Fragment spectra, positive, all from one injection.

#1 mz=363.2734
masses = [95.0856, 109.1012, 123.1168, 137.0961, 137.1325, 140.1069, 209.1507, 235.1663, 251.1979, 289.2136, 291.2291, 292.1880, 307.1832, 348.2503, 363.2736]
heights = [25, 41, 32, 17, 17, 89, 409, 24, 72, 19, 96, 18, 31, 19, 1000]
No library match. Formula: undetermined. Low-mass fragments fit 123.1168 C9H15+, 109.1012 C8H13+, 95.0856 C7H11+. Retention time: 1420 s.

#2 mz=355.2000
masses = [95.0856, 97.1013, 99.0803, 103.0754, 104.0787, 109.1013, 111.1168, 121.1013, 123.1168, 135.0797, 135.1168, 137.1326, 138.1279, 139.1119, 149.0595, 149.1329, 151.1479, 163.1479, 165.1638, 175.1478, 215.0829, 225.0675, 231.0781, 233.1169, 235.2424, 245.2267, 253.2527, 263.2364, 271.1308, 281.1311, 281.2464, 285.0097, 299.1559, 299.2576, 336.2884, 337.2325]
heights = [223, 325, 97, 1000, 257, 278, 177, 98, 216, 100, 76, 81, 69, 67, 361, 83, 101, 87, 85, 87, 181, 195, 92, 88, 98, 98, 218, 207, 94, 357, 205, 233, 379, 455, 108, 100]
Tentative composition C21H27N2O3+. Another ion of the same compound would help confirm this. Estimated probability 0.60. Retention time: 975 s.
Assigned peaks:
  233.1169 C14H17O3+ (C7H10N2 lost)
  231.0781 C12H11N2O3+ (C9H16 lost)
  225.0675 C13H9N2O2+ (C8H18O lost)
  215.0829 C12H11N2O2+ (C9H16O lost)
  175.1478 C13H19+ (C8H8N2O3 lost)
  165.1638 C12H21+ (C9H6N2O3 lost)
  163.1479 C12H19+ (C9H8N2O3 lost)
  151.1479 C11H19+
  149.1329 C11H17+
  149.0595 C9H9O2+
  139.1119 C9H15O+
  138.1279 C9H16N+
  137.1326 C10H17+
  135.1168 C10H15+
  135.0797 C9H11O+
  123.1168 C9H15+
  121.1013 C9H13+
  111.1168 C8H15+
  109.1013 C8H13+
  103.0754 C5H11O2+
  99.0803 C6H11O+
  97.1013 C7H13+
  95.0856 C7H11+

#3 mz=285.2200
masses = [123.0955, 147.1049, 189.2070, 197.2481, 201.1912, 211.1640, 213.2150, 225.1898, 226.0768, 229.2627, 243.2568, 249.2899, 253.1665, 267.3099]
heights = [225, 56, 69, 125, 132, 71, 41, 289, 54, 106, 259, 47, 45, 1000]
The ion is C20H29O+. A better scan would help confirm this. Much of the strong signal is not assigned to this ion. Retention time: 1489 s.

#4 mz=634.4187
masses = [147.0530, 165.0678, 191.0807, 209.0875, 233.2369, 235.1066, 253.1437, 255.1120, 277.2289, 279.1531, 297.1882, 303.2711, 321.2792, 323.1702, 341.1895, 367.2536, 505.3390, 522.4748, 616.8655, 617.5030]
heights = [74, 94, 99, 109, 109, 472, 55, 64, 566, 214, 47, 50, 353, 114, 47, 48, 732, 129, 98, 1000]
The ion is C32H60NO11+. A better scan would help confirm this. Much of the strong signal is not assigned to this ion. Retention time: 962 s.

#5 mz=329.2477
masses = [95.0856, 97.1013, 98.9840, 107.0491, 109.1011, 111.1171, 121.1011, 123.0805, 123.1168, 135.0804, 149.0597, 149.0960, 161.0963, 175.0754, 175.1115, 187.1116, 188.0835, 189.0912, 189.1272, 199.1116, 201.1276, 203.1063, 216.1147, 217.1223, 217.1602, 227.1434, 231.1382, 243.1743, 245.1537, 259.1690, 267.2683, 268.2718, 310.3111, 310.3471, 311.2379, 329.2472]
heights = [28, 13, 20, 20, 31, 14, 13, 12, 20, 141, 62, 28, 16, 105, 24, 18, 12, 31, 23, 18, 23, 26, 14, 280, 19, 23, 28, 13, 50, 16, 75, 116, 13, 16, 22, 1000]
Likely formula C22H32O2 ([M+H]+, ion C22H33O2+). Estimated probability 0.82. Retention time: 1347 s.
Assigned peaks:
  329.2472 precursor
  311.2379 C22H31O+ (H2O lost)
  259.1690 C17H23O2+ (C5H10 lost)
  245.1537 C16H21O2+ (C6H12 lost)
  243.1743 C17H23O+ (C5H10O lost)
  231.1382 C15H19O2+ (C7H14 lost)
  227.1434 C16H19O+ (C6H14O lost)
  217.1602 C15H21O+ (C7H12O lost)
  217.1223 C14H17O2+ (C8H16 lost)
  203.1063 C13H15O2+ (C9H18 lost)
  201.1276 C14H17O+ (C8H16O lost)
  199.1116 C14H15O+ (C8H18O lost)
  189.1272 C13H17O+ (C9H16O lost)
  189.0912 C12H13O2+ (C10H20 lost)
  187.1116 C13H15O+ (C9H18O lost)
  175.1115 C12H15O+ (C10H18O lost)
  175.0754 C11H11O2+ (C11H22 lost)
  161.0963 C11H13O+ (C11H20O lost)
  149.0960 C10H13O+ (C12H20O lost)
  149.0597 C9H9O2+ (C13H24 lost)
  135.0804 C9H11O+ (C13H22O lost)
  123.1168 C9H15+
  123.0805 C8H11O+
  121.1011 C9H13+
  111.1171 C8H15+
  109.1011 C8H13+
  107.0491 C7H7O+
  97.1013 C7H13+
  95.0856 C7H11+

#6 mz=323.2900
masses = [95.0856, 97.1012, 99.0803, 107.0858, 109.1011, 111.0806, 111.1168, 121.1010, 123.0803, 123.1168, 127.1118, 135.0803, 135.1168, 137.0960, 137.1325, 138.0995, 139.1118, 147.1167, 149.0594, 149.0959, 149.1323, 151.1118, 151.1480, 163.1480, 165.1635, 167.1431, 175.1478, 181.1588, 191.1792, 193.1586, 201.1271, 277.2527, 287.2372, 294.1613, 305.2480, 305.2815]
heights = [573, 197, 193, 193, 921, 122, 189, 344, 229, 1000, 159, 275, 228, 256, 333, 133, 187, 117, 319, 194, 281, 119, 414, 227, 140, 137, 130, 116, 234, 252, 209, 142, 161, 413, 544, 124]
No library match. Formula: undetermined. Mass differences fit H2O to 305.2815. Low-mass fragments fit 123.1168 C9H15+, 121.1010 C9H13+, 111.1168 C8H15+, 109.1011 C8H13+, 107.0858 C8H11+, 97.1012 C7H13+, 95.0856 C7H11+. Retention time: 981 s.

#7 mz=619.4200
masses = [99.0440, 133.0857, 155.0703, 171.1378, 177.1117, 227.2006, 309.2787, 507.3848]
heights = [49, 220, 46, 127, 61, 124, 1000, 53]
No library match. Ranked ion formulas (unconfirmed): C36H59O8+, score 0.41. Retention time: 1350 s.

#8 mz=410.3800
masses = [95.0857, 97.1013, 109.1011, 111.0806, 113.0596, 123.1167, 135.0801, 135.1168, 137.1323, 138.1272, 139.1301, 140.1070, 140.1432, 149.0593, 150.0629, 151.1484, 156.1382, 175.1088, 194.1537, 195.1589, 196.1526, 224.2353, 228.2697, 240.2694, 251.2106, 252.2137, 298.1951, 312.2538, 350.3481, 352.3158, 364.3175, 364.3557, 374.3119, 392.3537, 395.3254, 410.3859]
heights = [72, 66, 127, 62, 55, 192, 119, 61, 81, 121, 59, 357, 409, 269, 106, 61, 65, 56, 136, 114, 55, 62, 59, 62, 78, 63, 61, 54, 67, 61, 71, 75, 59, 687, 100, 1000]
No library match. Formula: undetermined. Low-mass fragments fit 151.1484 C11H19+, 140.1432 C9H18N+, 138.1272 C9H16N+, 137.1323 C10H17+, 135.1168 C10H15+, 123.1167 C9H15+, 109.1011 C8H13+, 97.1013 C7H13+, 95.0857 C7H11+. Retention time: 1308 s.

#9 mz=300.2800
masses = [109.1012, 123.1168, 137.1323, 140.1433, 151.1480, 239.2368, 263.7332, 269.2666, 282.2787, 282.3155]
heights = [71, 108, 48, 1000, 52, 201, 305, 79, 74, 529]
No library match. Formula: undetermined. Retention time: 1046 s.

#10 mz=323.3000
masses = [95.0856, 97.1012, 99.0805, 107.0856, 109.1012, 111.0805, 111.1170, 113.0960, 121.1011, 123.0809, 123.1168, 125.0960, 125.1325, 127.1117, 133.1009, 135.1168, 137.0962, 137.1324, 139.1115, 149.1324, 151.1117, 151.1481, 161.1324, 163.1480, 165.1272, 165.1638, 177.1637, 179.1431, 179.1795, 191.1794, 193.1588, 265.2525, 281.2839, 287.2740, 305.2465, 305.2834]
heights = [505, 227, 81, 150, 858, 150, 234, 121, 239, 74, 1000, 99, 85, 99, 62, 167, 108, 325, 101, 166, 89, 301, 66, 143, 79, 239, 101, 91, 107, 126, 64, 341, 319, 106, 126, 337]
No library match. Formula: undetermined. Low-mass fragments fit 123.1168 C9H15+, 123.0809 C8H11O+, 121.1011 C9H13+, 111.1170 C8H15+, 109.1012 C8H13+, 107.0856 C8H11+, 97.1012 C7H13+, 95.0856 C7H11+. Retention time: 1369 s.

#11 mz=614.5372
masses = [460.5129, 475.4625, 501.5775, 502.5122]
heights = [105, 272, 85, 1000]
Reads as inorganic or metal-containing ion. A better scan would help confirm this. Estimated probability 0.54. Retention time: 1306 s.

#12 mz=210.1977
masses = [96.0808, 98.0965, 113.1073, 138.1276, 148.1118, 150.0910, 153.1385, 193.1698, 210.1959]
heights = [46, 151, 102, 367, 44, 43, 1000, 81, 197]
Likely formula C12H23N3 ([M+H]+, ion C12H24N3+). Estimated probability 0.85. Retention time: 1268 s.
Assigned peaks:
  210.1959 precursor
  193.1698 C12H21N2+ (NH3 lost)
  153.1385 C9H17N2+ (C3H7N lost)
  138.1276 C9H16N+ (C3H8N2 lost)
  113.1073 C6H13N2+ (C6H11N lost)
  98.0965 C6H12N+ (C6H12N2 lost)
  96.0808 C6H10N+ (C6H14N2 lost)

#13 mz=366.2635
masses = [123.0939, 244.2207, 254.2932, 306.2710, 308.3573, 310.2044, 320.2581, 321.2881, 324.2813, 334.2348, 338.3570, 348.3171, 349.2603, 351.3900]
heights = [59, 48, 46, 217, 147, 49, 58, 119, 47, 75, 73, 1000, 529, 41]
Tentative composition C21H36NO4+. A better scan would help confirm this. Much of the strong signal is not assigned to this ion. Retention time: 904 s.

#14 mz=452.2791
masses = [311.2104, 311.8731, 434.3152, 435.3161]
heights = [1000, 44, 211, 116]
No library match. Ranked ion formulas (unconfirmed): C28H38NO4+, score 0.09. Retention time: 966 s.

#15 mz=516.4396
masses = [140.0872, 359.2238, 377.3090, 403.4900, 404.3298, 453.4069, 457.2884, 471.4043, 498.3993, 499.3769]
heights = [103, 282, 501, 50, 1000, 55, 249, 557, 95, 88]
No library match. Ranked ion formulas (unconfirmed): C33H58NO3+, score 0.37. Retention time: 974 s.

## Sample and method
Source: Homo sapiens
Mass spectrometer: LTQ Orbitrap Velos
Time: 0 h
Treatment: mock infection
Method: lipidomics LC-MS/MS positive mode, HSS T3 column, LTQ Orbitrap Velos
Material: primary human airway epithelial cells
Title: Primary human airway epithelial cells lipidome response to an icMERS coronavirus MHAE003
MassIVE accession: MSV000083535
